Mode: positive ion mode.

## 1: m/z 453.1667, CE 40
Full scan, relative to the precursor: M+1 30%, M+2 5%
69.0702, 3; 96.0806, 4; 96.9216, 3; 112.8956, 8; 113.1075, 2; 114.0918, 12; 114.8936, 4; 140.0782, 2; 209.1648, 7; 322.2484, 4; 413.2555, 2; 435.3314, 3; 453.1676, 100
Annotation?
Best ion formula, uncertain: C24H30KO6+. This ion alone may not settle the call. Retention 7.5 min.

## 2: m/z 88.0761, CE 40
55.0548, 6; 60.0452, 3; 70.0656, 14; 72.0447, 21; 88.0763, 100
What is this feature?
Ion C4H10NO+, likely [M+H]+ of C4H9NO; structure open. Estimated probability 0.88. The spectrum may be mixed. Retention 7.5 min.
Peak formulas, by exact mass: m/z 60.0452 C2H6NO+ (C2H4 lost); m/z 70.0656 C4H8N+ (H2O lost); m/z 72.0447 C3H6NO+ (CH4 lost); m/z 88.0763 precursor
Possible structures for C4H9NO [M+H]+ (probability): Butyramide, CCCC(N)=O: 0.18; Dimethylacetamide, CC(=O)N(C)C: 0.15; Isobutyramide, CC(C)C(N)=O: 0.06; 3-aminobut-3-en-1-ol, C=C(N)CCO: 0.06; something else: 0.55

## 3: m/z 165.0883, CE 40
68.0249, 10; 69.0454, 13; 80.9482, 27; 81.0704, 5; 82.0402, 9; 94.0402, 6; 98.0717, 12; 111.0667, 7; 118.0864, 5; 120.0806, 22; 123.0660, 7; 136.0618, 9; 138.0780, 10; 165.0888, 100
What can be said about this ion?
Best ion formula, uncertain: C6H9N6+. The call may need more than this one scan. Estimated probability 0.83. Retention 7.5 min.
Peak formulas, by exact mass: m/z 69.0454 C3H5N2+ (C3H4N4 lost); m/z 82.0402 C3H4N3+ (C3H5N3 lost); m/z 94.0402 C4H4N3+ (C2H5N3 lost); m/z 98.0717 C4H8N3+ (C2HN3 lost); m/z 111.0667 C4H7N4+ (C2H2N2 lost); m/z 123.0660 C5H7N4+ (CH2N2 lost); m/z 136.0618 C5H6N5+ (CH3N lost); m/z 138.0780 C5H8N5+ (HCN lost); m/z 165.0888 precursor

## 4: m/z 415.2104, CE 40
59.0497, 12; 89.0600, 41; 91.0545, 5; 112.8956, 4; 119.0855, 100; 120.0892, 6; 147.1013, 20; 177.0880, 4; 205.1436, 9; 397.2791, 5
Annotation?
Best ion formula, uncertain: C24H31O6+. Estimated probability 0.85. The spectrum may be mixed. Retention 7.5 min.
Peak formulas, by exact mass: m/z 59.0497 C3H7O+; m/z 91.0545 C7H7+; m/z 119.0855 C9H11+; m/z 147.1013 C7H15O3+; m/z 205.1436 C10H21O4+

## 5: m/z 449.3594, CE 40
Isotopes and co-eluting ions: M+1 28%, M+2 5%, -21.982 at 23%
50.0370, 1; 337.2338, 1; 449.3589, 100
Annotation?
Ion C26H50NaO4+, likely [M+Na]+ of C26H50O4; structure open. Retention 7.5 min.

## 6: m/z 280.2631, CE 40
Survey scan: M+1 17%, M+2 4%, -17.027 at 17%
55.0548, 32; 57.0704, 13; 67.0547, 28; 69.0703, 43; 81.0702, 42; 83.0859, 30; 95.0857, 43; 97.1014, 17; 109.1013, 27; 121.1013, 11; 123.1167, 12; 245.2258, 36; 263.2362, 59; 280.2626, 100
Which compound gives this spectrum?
Ion formula C18H34NO+; adduct and structure open. Likely class: Fatty Acyls. Possibly formed in the source. Estimated probability 1.00. Retention 7.5 min.
Peak formulas, by exact mass: m/z 55.0548 C4H7+; m/z 57.0704 C4H9+; m/z 67.0547 C5H7+; m/z 69.0703 C5H9+; m/z 81.0702 C6H9+; m/z 83.0859 C6H11+; m/z 95.0857 C7H11+; m/z 97.1014 C7H13+; m/z 109.1013 C8H13+; m/z 121.1013 C9H13+; m/z 123.1167 C9H15+; m/z 245.2258 C18H29+ (H2O + NH3 lost); m/z 280.2626 precursor

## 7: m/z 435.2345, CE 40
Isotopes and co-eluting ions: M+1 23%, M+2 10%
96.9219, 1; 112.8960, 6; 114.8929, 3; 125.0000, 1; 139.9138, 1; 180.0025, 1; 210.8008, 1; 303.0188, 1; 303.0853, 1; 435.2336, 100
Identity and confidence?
Ion formula C19H40KO8+; adduct and structure open. This ion alone may not settle the call. Retention 7.5 min.

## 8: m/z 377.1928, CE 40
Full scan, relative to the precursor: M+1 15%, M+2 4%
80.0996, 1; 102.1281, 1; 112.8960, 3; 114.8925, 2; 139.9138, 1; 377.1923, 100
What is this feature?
Ion formula C16H34KO7+; adduct and structure open. This ion alone may not settle the call. Retention 7.5 min.

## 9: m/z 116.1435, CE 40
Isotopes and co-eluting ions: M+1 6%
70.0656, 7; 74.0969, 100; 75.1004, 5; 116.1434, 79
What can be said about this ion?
Ion C7H18N+, likely [M+H]+ of C7H17N; structure open. Likely class: Organonitrogen compounds. Estimated probability 0.89. Retention 7.5 min.
Peak formulas, by exact mass: m/z 74.0969 C4H12N+ (C3H6 lost); m/z 116.1434 precursor
Possible structures for C7H17N [M+H]+ (probability): Butylisopropylamine, CCCCNC(C)C: 0.17; methanidyl(dipropyl)azanium, [CH2-][NH+](CCC)CCC: 0.03; something else: 0.80

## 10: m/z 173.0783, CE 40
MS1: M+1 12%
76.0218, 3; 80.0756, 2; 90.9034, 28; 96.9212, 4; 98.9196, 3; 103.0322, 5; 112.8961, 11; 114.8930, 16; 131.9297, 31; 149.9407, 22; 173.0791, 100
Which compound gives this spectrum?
Likely inorganic or metal-containing ion. Estimated probability 0.80. Retention 7.5 min.

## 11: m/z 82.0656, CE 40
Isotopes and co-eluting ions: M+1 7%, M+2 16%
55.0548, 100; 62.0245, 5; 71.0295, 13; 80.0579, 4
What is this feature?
Best ion formula, uncertain: C5H8N+. Estimated probability 0.64. Retention 7.5 min.
Peak formulas, by exact mass: m/z 55.0548 C4H7+ (HCN lost)

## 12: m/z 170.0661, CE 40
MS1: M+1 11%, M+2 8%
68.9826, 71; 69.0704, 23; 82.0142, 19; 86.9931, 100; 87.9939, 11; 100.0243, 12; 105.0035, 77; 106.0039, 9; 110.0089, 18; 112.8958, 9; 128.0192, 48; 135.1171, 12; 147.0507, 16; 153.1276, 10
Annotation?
Probably not a sample metabolite as such: magnesium adduct ion, MgC6H12NO3+. Estimated probability 0.84. Retention 7.5 min.

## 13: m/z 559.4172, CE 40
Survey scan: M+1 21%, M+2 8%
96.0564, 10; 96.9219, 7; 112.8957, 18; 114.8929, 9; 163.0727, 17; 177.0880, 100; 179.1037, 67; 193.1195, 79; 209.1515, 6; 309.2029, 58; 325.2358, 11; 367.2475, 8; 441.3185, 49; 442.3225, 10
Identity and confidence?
No formula scored well. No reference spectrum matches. Retention 7.5 min.

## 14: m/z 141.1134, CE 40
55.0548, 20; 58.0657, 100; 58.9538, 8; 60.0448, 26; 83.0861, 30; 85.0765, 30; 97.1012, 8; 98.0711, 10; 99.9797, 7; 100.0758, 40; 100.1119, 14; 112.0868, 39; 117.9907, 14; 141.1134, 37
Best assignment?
Likely Methenamine, C1N2CN3CN1CN(C2)C3 (C6H12N4, [M+H]+). Likely class: Diazinanes. Estimated probability 0.85. Retention 7.5 min.
Peak formulas, by exact mass: m/z 55.0548 C4H7+ (C2H6N4 lost); m/z 58.0657 C3H8N+ (C3H5N3 lost); m/z 85.0765 C4H9N2+ (C2H4N2 lost); m/z 98.0711 C4H8N3+ (C2H5N lost); m/z 112.0868 C5H10N3+ (CH3N lost); m/z 141.1134 precursor
Possible structures for C6H12N4 [M+H]+ (probability): Methenamine, C1N2CN3CN1CN(C2)C3: 0.85; something else: 0.15

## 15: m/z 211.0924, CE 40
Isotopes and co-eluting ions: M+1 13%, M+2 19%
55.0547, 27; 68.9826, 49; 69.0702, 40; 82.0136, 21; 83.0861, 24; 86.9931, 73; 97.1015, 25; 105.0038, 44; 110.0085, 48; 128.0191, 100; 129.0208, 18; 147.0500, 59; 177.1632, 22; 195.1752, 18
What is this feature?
Small ions: 83.0861 C6H11+, 69.0702 C5H9+. No formula scored well. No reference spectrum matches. Retention 7.5 min.

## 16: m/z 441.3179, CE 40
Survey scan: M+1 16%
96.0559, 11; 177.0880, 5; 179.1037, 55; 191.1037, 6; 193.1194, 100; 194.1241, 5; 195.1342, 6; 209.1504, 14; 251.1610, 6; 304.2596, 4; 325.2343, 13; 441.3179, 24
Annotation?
Small ions: 96.0559 C4H6N3+. Candidate ion formulas, none certain: C21H41N6O4+ (81% of fragment height). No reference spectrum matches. Retention 7.5 min.

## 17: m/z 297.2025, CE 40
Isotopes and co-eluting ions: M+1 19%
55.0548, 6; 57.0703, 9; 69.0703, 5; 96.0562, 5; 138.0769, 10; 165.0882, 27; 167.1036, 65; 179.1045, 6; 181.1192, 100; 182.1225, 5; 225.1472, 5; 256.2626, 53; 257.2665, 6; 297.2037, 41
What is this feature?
Small ions: 57.0703 C4H9+, 55.0548 C4H7+. No formula scored well. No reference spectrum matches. Retention 7.5 min.

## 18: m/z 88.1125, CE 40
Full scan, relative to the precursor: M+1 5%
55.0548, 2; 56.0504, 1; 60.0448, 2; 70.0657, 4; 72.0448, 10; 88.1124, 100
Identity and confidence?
No formula scored well. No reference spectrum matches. Retention 7.5 min.

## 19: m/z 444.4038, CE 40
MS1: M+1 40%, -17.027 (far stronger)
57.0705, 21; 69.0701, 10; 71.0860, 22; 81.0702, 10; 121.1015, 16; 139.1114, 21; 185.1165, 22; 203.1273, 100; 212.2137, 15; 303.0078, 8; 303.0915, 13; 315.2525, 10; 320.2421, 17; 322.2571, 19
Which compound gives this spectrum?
Best ion formula, uncertain: C26H54NO4+. Likely class: Fatty Acyls. Estimated probability 0.84. Retention 7.5 min.
Peak formulas, by exact mass: m/z 57.0705 C4H9+; m/z 69.0701 C5H9+; m/z 71.0860 C5H11+; m/z 81.0702 C6H9+; m/z 121.1015 C9H13+; m/z 139.1114 C9H15O+; m/z 185.1165 C10H17O3+; m/z 203.1273 C10H19O4+; m/z 315.2525 C18H35O4+
Possible structures for C26H50O4 [M+NH4]+ (probability): Dioctyl sebacate, CCCCCCCCOC(=O)CCCCCCCCC(=O)OCCCCCCCC: 0.27; bis(6-methylheptyl) decanedioate, CC(C)CCCCCOC(=O)CCCCCCCCC(=O)OCCCCCC(C)C: 0.07; bis (2ethylhexyl) sebacate, CCCCC(CC)COC(=O)CCCCCCCCC(=O)OCC(CC)CCCC: 0.06; something else: 0.60

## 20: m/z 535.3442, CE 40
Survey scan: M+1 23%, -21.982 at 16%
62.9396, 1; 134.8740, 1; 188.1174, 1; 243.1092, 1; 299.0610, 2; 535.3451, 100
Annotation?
Likely siloxane background ion. This scan alone may not settle the call. Estimated probability 0.93. Retention 7.5 min.

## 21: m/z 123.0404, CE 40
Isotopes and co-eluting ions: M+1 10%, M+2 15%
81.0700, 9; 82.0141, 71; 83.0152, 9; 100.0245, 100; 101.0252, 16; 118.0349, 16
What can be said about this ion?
Probably not a sample metabolite as such: magnesium adduct ion, MgC4H7N2O+. Estimated probability 0.75. Retention 7.5 min.

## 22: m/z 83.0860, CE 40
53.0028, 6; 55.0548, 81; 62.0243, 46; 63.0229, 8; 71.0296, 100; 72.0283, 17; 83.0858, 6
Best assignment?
Precursor loses C2H4 to 55.0548. Small ions: 55.0548 C4H7+. No formula scored well. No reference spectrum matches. The spectrum may be mixed. Retention 7.5 min.

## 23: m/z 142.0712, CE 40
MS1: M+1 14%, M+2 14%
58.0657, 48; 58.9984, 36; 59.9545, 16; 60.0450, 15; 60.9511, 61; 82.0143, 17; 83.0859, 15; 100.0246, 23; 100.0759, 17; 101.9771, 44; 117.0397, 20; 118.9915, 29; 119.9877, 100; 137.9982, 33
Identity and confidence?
Precursor loses C3H6 to 100.0246. No formula scored well. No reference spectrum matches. Retention 7.5 min.

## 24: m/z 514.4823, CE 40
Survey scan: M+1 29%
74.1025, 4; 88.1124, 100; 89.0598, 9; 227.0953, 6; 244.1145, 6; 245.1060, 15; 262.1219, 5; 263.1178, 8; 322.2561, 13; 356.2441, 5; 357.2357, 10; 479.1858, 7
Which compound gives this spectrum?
Small ions: 89.0598 C4H9O2+, 88.1124 C5H14N+. Candidate ion formulas, none certain: C31H64NO4+ (32% of fragment height). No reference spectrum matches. Retention 7.5 min.

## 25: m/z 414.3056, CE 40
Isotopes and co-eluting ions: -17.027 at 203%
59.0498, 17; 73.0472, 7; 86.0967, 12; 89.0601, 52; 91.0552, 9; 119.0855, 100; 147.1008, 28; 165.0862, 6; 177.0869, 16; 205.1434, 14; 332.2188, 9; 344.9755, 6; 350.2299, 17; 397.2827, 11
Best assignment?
Ion C19H44NO8+, likely [M+NH4]+ of C19H40O8; structure open. Estimated probability 0.73. Retention 7.5 min.
Peak formulas, by exact mass: m/z 59.0498 C3H7O+; m/z 89.0601 C4H9O2+; m/z 91.0552 C7H7+; m/z 119.0855 C9H11+; m/z 147.1008 C7H15O3+; m/z 205.1434 C10H21O4+

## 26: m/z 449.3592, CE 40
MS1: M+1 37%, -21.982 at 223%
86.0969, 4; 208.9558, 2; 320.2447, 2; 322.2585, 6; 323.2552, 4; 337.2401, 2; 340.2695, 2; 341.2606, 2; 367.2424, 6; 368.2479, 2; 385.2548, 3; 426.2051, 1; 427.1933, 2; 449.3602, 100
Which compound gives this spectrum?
Small ions: 86.0969 C5H12N+. Possible markers: 86.0969 (leucine or isoleucine immonium). No formula scored well. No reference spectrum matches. Retention 7.5 min.

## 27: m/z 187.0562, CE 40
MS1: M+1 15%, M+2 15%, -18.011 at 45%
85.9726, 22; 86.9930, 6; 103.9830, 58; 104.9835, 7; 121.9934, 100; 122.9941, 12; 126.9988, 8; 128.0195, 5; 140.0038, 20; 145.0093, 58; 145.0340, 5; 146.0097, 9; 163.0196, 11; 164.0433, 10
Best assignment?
Probably not a sample metabolite as such: magnesium adduct ion, MgC5H11N2O4+. Estimated probability 0.62. Retention 7.5 min.

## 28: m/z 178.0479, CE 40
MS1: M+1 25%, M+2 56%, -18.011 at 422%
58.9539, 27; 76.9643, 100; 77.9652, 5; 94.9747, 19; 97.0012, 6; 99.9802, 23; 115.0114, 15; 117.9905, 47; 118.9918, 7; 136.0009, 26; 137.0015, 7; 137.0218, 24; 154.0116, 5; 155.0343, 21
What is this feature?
Precursor loses C3H6 to 136.0009. No formula scored well. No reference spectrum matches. Retention 7.5 min.

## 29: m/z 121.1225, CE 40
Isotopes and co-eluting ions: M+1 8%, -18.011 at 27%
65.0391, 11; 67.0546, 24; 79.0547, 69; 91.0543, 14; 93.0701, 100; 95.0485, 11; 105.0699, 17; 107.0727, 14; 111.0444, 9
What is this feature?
No formula scored well. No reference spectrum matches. Retention 7.5 min.

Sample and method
Species: Homo sapiens
Instrument: Thermo Q Exactive HF-X Orbitrap
Study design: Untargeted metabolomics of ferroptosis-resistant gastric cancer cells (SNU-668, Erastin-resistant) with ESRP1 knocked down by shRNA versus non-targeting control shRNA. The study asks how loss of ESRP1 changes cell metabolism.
Material: gastric cancer cells
Strain: SNU-668 Erastin-resistant
Method: positive ion mode
Genotype: ESRP1 knockdown (shRNA)
Sample: sample source: siESRP1_2
Study: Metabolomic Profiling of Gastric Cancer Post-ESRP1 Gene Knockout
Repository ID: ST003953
